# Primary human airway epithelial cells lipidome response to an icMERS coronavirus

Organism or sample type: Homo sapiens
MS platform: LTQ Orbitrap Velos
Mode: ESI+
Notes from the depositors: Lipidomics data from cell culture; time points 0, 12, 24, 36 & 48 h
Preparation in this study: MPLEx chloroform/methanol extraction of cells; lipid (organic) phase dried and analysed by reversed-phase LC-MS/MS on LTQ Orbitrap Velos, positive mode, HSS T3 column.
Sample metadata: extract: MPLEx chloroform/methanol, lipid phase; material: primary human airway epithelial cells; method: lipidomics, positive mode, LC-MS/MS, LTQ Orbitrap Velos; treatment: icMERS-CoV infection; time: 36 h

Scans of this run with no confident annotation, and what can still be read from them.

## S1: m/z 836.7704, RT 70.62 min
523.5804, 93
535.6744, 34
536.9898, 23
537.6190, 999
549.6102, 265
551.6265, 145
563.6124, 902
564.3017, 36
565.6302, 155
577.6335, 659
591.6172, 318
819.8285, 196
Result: The ion is C52H102NO6+. A better scan would help confirm this.

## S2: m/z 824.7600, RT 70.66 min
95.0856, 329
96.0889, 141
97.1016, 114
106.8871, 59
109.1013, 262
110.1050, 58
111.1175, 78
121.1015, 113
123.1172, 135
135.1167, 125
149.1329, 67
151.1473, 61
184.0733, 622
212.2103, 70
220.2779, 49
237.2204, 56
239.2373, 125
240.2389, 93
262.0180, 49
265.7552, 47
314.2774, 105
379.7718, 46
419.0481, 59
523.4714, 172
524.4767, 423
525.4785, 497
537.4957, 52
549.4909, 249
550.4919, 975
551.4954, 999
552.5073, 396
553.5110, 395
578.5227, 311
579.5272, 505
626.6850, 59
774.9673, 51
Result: Small ions: 149.1329 C11H17+, 135.1167 C10H15+, 123.1172 C9H15+, 121.1015 C9H13+, 111.1175 C8H15+, 109.1013 C8H13+, 97.1016 C7H13+, 95.0856 C7H11+.

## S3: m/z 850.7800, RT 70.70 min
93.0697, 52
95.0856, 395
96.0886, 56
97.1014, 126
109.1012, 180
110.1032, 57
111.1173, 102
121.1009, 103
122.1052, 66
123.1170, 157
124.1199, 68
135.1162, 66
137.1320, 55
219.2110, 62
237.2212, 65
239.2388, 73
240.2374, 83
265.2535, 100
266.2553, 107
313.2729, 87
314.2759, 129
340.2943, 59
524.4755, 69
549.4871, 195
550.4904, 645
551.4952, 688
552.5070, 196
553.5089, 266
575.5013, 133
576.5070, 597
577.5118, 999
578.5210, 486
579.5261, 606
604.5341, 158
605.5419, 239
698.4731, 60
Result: Best ion formula, uncertain: C53H102NO6+. What was isolated is the M+2 isotope of that ion.

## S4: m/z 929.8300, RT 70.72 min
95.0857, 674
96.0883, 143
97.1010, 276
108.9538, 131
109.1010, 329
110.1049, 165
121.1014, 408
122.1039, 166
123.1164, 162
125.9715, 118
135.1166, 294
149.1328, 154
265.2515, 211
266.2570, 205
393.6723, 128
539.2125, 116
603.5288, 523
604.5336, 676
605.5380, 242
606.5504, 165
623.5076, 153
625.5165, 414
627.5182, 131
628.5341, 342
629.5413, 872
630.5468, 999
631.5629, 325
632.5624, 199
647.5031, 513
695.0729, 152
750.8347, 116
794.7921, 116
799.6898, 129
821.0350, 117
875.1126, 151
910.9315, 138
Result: Small ions: 149.1328 C11H17+, 135.1166 C10H15+, 123.1164 C9H15+, 121.1014 C9H13+, 109.1010 C8H13+, 97.1010 C7H13+, 95.0857 C7H11+.

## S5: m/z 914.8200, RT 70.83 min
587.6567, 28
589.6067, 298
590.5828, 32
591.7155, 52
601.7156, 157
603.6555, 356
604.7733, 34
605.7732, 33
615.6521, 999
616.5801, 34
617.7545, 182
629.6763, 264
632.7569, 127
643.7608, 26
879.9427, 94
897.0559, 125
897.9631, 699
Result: Best ion formula, uncertain: C58H108NO6+. A better scan would help confirm this.

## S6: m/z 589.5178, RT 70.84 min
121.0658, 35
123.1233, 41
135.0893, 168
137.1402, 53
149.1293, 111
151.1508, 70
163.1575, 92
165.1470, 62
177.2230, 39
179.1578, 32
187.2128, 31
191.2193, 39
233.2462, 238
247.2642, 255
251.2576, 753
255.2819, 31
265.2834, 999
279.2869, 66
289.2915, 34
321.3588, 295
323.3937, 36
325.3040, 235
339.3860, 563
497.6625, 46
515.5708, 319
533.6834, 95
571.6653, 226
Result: The ion is C38H69O4+. A better scan would help confirm this.

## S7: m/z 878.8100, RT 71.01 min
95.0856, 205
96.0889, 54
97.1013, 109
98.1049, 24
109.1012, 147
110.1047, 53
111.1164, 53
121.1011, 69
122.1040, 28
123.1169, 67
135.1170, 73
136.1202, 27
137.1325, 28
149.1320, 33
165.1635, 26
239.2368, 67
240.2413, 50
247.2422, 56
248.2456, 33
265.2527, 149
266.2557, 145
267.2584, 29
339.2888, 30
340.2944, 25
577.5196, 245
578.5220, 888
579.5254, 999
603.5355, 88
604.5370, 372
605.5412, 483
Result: Best ion formula, uncertain: C55H106NO6+. What was isolated is the M+2 isotope of that ion.

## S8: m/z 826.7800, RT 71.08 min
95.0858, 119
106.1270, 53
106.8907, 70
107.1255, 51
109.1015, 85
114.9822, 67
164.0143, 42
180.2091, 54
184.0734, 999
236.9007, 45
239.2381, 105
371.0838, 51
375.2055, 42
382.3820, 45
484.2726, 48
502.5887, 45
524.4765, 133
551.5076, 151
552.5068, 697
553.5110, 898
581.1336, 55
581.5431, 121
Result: Small ions: 109.1015 C8H13+, 95.0858 C7H11+.
